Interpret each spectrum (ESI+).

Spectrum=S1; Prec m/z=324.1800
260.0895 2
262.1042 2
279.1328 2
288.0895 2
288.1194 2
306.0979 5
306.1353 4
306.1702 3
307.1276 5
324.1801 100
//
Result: Tentative composition C17H26NO5+. This ion alone may not settle the call. Elutes at 2.1 min.

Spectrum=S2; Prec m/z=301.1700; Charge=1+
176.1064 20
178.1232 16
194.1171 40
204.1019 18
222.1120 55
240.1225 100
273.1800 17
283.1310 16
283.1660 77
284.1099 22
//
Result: No confident match or formula. Elutes at 2.0 min.

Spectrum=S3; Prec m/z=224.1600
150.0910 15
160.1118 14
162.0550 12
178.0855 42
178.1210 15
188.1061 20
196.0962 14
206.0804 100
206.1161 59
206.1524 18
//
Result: Not annotated. Elutes at 2.1 min.
